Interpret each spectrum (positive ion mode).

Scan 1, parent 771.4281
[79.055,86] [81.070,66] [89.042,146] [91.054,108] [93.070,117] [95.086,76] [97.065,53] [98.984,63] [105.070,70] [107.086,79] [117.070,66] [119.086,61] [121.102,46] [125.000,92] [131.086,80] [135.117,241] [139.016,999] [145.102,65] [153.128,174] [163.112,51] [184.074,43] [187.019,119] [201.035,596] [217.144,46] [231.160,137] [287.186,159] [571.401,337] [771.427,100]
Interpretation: Small ions: 163.112 C11H15O+, 153.128 C10H17O+, 145.102 C11H13+, 135.117 C10H15+, 131.086 C10H11+, 119.086 C9H11+, 117.070 C9H9+, 107.086 C8H11+, 105.070 C8H9+, 97.065 C6H9O+, 95.086 C7H11+, 93.070 C7H9+, 91.054 C7H7+, 81.070 C6H9+, 79.055 C6H7+. No formula scored well. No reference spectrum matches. It comes off at 648 s.

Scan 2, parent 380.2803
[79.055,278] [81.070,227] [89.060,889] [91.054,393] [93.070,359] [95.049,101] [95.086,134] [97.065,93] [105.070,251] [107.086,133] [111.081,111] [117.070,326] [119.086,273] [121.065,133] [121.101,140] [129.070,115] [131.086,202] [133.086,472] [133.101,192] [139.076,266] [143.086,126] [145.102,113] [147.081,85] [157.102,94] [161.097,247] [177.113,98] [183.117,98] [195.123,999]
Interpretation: Ion C22H38NO4+, likely [M+NH4]+ of C22H34O4; structure open. It comes off at 649 s.
Peak formulas, by exact mass: 183.117 C14H15+ (C8H23NO4 lost) | 161.097 C11H13O+ | 157.102 C12H13+ | 147.081 C10H11O+ | 145.102 C11H13+ | 143.086 C11H11+ | 139.076 C8H11O2+ | 133.101 C10H13+ | 131.086 C10H11+ | 129.070 C10H9+ | 121.101 C9H13+ | 121.065 C8H9O+ | 119.086 C9H11+ | 117.070 C9H9+ | 111.081 C7H11O+ | 107.086 C8H11+ | 105.070 C8H9+ | 97.065 C6H9O+ | 95.086 C7H11+ | 95.049 C6H7O+ | 93.070 C7H9+ | 91.054 C7H7+ | 81.070 C6H9+ | 79.055 C6H7+

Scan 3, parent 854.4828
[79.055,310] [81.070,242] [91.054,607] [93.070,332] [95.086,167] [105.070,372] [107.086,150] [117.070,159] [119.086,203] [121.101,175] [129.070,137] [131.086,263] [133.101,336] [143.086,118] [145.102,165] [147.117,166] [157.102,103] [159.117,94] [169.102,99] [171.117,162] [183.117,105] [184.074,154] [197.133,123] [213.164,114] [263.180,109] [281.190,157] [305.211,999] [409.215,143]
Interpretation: Small ions: 171.117 C13H15+, 169.102 C13H13+, 159.117 C12H15+, 157.102 C12H13+, 147.117 C11H15+, 145.102 C11H13+, 143.086 C11H11+, 133.101 C10H13+, 131.086 C10H11+, 129.070 C10H9+, 121.101 C9H13+, 119.086 C9H11+, 117.070 C9H9+, 107.086 C8H11+, 105.070 C8H9+, 95.086 C7H11+, 93.070 C7H9+, 91.054 C7H7+, 81.070 C6H9+, 79.055 C6H7+. Commonly read as 91.054 (benzyl or tropylium), though other structures fit. No formula scored well. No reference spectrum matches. It comes off at 649 s.

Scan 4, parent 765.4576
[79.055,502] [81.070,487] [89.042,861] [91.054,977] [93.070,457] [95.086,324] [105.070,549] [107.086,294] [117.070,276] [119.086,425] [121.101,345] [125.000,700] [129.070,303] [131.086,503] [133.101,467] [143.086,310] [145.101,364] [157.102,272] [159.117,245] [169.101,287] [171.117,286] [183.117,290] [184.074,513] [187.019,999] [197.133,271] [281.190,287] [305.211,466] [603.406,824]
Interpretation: Neutral losses: C6H10O5 to 603.406. Small ions: 171.117 C13H15+, 169.101 C13H13+, 159.117 C12H15+, 157.102 C12H13+, 145.101 C11H13+, 143.086 C11H11+, 133.101 C10H13+, 131.086 C10H11+, 129.070 C10H9+, 121.101 C9H13+, 119.086 C9H11+, 117.070 C9H9+, 107.086 C8H11+, 105.070 C8H9+, 95.086 C7H11+, 93.070 C7H9+, 91.054 C7H7+, 81.070 C6H9+, 79.055 C6H7+. Commonly read as 91.054 (benzyl or tropylium), though other structures fit. No formula scored well. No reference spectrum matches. It comes off at 650 s.

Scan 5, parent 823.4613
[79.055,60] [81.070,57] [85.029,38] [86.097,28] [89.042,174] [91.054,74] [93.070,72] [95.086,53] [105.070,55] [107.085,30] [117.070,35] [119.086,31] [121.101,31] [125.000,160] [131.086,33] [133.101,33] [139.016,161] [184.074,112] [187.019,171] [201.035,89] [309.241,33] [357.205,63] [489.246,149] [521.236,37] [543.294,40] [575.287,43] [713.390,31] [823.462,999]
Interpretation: Small ions: 133.101 C10H13+, 131.086 C10H11+, 121.101 C9H13+, 119.086 C9H11+, 117.070 C9H9+, 107.085 C8H11+, 105.070 C8H9+, 95.086 C7H11+, 93.070 C7H9+, 91.054 C7H7+, 86.097 C5H12N+, 85.029 C4H5O2+, 81.070 C6H9+, 79.055 C6H7+. Commonly read as 91.054 (benzyl or tropylium), though other structures fit. No formula scored well. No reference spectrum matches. It comes off at 650 s.

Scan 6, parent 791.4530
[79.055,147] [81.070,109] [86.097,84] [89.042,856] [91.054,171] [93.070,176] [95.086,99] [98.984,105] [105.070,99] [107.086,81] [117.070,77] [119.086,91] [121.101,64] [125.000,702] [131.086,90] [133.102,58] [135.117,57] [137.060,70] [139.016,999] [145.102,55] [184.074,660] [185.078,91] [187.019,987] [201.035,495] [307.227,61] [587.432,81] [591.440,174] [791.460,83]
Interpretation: Small ions: 145.102 C11H13+, 137.060 C8H9O2+, 135.117 C10H15+, 133.102 C10H13+, 131.086 C10H11+, 121.101 C9H13+, 119.086 C9H11+, 117.070 C9H9+, 107.086 C8H11+, 105.070 C8H9+, 95.086 C7H11+, 93.070 C7H9+, 91.054 C7H7+, 86.097 C5H12N+, 81.070 C6H9+, 79.055 C6H7+. Commonly read as 91.054 (benzyl or tropylium), though other structures fit. No formula scored well. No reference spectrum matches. It comes off at 651 s.

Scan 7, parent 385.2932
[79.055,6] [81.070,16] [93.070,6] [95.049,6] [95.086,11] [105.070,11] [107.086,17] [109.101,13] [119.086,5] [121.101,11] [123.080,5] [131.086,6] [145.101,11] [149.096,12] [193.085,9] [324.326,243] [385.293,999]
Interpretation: The ion is C20H42NaO5+. This ion alone may not settle the call. It comes off at 651 s.

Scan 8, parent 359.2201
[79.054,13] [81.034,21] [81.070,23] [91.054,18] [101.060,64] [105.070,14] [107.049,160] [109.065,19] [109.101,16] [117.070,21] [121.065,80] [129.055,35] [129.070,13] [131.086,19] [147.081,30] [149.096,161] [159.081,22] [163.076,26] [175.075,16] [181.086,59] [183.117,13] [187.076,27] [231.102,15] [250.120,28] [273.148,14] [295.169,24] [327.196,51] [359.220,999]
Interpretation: Ion C22H31O4+, likely [M+H]+ of C22H30O4; structure open. It comes off at 653 s.
Peak formulas, by exact mass: 359.220 C22H31O4+ (precursor) | 327.196 C21H27O3+ (CH4O lost) | 295.169 C20H23O2+ (C2H8O2 lost) | 273.148 C17H21O3+ (C5H10O lost) | 250.120 C14H18O4+• | 231.102 C14H15O3+ (C8H16O lost) | 187.076 C12H11O2+ (C10H20O2 lost) | 183.117 C14H15+ (C8H16O4 lost) | 181.086 C10H13O3+ (C12H18O lost) | 175.075 C11H11O2+ (C11H20O2 lost) | 163.076 C10H11O2+ (C12H20O2 lost) | 159.081 C11H11O+ | 149.096 C10H13O+ | 147.081 C10H11O+ | 131.086 C10H11+ | 129.070 C10H9+ | 129.055 C6H9O3+ | 121.065 C8H9O+ | 117.070 C9H9+ | 109.101 C8H13+ | 109.065 C7H9O+ | 107.049 C7H7O+ | 105.070 C8H9+ | 101.060 C5H9O2+ | 91.054 C7H7+ | 81.070 C6H9+ | 81.034 C5H5O+ | 79.054 C6H7+

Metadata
Species: Pseudo-nitzschia delicatissima
Mass spectrometer: Q-Exactive
Preparation in this study: Solid phase extraction (PPL) of water, eluted with methanol; reverse phase C18 LC-MS, Q Exactive, positive electrospray.
Sample: extract: unfiltered; material: culture dissolved organic matter
Study: Pseudonitzschia Metabolomes
Repository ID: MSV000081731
